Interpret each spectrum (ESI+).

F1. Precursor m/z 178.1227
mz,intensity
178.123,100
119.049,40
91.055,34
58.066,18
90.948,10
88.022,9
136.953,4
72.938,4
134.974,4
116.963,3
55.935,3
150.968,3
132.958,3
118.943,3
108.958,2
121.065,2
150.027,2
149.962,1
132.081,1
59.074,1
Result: No formula scored well. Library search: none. RT 46 s.

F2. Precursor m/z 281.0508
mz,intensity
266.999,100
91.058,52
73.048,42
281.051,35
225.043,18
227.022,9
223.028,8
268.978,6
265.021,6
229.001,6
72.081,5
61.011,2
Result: Reads as siloxane background ion. Confidence 0.95. RT 46 s.

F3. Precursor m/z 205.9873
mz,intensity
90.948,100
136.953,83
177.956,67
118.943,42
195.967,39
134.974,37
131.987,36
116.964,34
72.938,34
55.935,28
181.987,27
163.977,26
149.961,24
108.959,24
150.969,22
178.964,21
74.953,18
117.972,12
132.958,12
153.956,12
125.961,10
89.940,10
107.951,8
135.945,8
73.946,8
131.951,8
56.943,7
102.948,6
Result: Reads as inorganic or metal-containing ion. Confidence 0.80. RT 46 s.

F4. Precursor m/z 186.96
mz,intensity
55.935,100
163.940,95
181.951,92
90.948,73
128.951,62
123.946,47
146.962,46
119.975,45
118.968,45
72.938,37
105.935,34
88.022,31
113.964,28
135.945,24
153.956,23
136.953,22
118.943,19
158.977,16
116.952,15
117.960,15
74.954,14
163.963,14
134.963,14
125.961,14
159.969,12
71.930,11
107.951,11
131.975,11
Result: Reads as inorganic or metal-containing ion. Confidence 0.80. RT 45 s.

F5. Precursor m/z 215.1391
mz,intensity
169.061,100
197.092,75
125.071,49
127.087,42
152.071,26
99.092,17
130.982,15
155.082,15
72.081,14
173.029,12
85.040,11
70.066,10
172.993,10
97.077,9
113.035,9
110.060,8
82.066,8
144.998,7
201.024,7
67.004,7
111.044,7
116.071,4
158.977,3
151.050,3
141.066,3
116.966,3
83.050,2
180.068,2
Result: No formula scored well. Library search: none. RT 44 s.

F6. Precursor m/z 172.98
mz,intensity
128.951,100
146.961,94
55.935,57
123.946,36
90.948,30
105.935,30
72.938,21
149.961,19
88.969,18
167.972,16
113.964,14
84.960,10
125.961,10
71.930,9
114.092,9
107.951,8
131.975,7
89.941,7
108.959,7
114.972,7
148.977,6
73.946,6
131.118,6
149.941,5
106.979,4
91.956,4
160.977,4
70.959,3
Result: Reads as inorganic or metal-containing ion. Confidence 0.80. RT 45 s.

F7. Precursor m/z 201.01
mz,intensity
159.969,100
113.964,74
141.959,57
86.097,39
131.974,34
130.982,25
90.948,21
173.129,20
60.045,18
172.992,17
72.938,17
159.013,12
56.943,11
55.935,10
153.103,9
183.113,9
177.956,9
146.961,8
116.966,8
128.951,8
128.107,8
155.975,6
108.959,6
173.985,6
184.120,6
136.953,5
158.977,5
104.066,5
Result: Reads as inorganic or metal-containing ion. Confidence 0.80. RT 44 s.

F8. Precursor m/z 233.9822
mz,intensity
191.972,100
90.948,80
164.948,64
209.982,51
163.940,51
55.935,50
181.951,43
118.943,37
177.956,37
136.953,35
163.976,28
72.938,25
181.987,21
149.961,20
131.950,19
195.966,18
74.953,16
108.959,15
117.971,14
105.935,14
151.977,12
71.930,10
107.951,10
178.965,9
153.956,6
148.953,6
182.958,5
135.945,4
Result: Reads as inorganic or metal-containing ion. Confidence 0.80. RT 46 s.

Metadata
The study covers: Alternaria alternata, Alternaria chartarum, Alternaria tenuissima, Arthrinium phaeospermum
MS platform: Q Exactive Plus
Preparation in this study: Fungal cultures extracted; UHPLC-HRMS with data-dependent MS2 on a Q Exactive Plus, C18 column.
Method: UHPLC-HRMS ddMS2 C18 Q Exactive Plus
Data set: environmental fungi dataset 01
Keywords: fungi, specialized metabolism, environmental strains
